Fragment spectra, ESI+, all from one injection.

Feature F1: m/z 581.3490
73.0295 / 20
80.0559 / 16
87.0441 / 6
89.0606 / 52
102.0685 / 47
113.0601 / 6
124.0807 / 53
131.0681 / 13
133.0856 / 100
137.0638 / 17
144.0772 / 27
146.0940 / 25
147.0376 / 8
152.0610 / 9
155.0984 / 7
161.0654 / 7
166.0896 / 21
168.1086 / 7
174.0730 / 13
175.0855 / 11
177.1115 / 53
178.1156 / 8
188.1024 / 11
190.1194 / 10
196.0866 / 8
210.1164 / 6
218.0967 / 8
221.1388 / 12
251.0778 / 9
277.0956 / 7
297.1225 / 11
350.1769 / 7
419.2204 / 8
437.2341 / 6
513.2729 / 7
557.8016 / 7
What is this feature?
Best ion formula, uncertain: C28H53O12+. Observed at 303 s.
Peaks: 73.0295: C3H5O2+; 87.0441: C4H7O2+; 89.0606: C4H9O2+; 113.0601: C6H9O2+; 251.0778: C9H15O8+

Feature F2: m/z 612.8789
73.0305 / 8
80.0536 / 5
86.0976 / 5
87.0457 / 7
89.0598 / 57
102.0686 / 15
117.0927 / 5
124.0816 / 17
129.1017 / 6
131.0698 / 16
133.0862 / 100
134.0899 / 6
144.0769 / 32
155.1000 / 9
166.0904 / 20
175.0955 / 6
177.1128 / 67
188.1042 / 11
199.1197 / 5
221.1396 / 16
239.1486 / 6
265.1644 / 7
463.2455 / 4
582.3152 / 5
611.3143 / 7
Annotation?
By mass alone: 89.0598 C4H9O2+, 86.0976 C5H12N+. Possible markers: 89.0598 (polyethylene glycol unit). Observed at 242 s.

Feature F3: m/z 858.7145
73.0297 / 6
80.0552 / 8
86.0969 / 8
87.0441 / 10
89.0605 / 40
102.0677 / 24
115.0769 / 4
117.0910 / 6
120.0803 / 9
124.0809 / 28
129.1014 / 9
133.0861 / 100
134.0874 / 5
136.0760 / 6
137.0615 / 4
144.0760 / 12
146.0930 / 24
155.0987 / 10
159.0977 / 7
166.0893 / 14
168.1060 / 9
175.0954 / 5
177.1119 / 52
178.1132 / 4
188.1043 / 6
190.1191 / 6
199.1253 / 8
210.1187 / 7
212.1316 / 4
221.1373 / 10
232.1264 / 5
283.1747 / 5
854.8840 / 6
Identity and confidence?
By mass alone: 120.0803 C8H10N+, 89.0605 C4H9O2+, 87.0441 C4H7O2+, 86.0969 C5H12N+. Possible markers: 89.0605 (polyethylene glycol unit). Observed at 299 s.

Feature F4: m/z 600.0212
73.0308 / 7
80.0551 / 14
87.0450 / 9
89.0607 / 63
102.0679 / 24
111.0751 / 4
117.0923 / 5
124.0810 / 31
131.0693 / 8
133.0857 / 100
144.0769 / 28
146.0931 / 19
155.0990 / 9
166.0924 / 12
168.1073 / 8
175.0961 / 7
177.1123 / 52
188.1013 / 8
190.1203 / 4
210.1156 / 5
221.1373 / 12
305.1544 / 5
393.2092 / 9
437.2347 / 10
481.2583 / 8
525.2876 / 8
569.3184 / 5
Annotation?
By mass alone: 89.0607 C4H9O2+, 87.0450 C4H7O2+. Possible markers: 89.0607 (polyethylene glycol unit). Observed at 262 s.

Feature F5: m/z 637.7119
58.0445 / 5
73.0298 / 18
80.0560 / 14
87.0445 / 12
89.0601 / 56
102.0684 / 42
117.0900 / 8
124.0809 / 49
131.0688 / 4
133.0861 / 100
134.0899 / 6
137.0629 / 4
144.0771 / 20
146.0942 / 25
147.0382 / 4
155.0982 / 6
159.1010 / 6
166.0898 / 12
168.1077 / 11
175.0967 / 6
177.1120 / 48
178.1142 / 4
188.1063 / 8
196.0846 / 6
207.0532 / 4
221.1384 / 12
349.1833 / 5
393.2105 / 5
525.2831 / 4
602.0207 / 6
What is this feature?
By mass alone: 89.0601 C4H9O2+, 87.0445 C4H7O2+. Possible markers: 89.0601 (polyethylene glycol unit). Observed at 308 s.

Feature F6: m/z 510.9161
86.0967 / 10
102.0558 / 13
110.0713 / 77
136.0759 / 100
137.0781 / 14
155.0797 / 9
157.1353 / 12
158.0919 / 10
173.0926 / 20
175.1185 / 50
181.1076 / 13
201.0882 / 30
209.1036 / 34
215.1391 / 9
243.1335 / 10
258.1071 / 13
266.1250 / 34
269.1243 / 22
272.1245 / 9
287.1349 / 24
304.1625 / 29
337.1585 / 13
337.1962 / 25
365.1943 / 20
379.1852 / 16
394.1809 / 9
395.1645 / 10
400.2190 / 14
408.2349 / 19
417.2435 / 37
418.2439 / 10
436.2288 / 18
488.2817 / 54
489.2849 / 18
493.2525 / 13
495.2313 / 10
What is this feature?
By mass alone: 102.0558 C4H8NO2+, 86.0967 C5H12N+. Observed at 163 s.

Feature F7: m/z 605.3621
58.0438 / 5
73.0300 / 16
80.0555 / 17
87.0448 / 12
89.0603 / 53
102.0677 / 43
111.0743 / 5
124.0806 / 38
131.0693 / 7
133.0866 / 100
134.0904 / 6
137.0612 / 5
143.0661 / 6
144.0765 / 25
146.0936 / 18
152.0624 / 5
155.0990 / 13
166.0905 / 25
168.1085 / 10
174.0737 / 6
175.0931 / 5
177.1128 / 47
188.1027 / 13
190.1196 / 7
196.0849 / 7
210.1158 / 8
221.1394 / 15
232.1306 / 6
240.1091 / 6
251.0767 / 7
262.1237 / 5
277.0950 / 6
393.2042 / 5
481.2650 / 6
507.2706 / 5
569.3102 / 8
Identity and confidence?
By mass alone: 89.0603 C4H9O2+, 87.0448 C4H7O2+. Possible markers: 89.0603 (polyethylene glycol unit). Observed at 304 s.

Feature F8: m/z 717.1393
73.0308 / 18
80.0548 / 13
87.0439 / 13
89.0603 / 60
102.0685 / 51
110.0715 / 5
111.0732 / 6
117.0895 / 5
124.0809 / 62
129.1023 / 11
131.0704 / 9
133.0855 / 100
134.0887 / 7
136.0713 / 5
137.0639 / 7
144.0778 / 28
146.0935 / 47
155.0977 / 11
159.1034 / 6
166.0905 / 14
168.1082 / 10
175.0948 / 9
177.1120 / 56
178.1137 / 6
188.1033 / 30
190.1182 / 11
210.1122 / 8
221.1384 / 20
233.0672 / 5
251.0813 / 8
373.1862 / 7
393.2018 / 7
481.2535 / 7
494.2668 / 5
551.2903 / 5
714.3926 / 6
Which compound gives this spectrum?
By mass alone: 89.0603 C4H9O2+, 87.0439 C4H7O2+. Possible markers: 89.0603 (polyethylene glycol unit). Observed at 304 s.

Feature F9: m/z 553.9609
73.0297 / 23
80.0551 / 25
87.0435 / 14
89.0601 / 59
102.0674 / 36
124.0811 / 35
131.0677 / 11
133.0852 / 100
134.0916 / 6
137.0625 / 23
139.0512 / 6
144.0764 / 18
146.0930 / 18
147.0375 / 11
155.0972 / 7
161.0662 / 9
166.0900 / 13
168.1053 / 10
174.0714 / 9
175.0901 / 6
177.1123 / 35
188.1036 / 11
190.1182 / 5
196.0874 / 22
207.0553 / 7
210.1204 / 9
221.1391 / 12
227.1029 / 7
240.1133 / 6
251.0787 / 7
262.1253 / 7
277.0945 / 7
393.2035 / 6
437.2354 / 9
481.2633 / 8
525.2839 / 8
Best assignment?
By mass alone: 89.0601 C4H9O2+, 87.0435 C4H7O2+. Possible markers: 89.0601 (polyethylene glycol unit). Observed at 301 s.

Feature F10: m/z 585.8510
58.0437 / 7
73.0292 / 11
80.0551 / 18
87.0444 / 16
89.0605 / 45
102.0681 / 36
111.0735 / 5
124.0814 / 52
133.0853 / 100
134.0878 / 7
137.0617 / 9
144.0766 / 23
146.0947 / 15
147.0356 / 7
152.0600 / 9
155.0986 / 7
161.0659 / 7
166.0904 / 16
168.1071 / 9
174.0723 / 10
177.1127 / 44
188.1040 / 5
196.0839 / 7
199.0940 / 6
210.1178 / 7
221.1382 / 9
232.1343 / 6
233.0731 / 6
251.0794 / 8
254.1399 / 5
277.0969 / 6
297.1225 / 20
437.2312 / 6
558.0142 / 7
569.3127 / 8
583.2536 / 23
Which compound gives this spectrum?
By mass alone: 89.0605 C4H9O2+, 87.0444 C4H7O2+, 73.0292 C3H5O2+. Possible markers: 89.0605 (polyethylene glycol unit). Observed at 302 s.

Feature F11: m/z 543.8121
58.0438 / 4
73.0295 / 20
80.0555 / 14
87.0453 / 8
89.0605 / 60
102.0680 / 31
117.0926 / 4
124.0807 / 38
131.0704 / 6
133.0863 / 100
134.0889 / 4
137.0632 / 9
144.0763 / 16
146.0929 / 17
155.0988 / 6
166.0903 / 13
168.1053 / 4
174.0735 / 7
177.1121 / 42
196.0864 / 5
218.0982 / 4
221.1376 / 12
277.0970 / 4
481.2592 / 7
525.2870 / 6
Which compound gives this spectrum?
By mass alone: 89.0605 C4H9O2+, 87.0453 C4H7O2+, 73.0295 C3H5O2+. Possible markers: 89.0605 (polyethylene glycol unit). Observed at 270 s.

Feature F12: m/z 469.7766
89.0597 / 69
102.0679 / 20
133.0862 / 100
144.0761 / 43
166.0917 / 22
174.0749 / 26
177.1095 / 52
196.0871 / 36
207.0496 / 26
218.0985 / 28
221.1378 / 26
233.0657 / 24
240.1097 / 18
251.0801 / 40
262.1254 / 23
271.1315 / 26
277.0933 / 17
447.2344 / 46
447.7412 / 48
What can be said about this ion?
By mass alone: 89.0597 C4H9O2+. Possible markers: 89.0597 (polyethylene glycol unit). Observed at 225 s.

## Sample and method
Organism: Homo sapiens
Mass spectrometer: impact
Study design: Metabolomics of intestinal biopsies from people with inflammatory bowel disease (IBD), sampled at several time points. Runs include blanks, solvent tests, standard mixes and a pooled QC alongside the biopsy samples.
This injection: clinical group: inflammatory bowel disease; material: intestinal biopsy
Keywords: IBD, Biopsy, GNPS, metabolomics
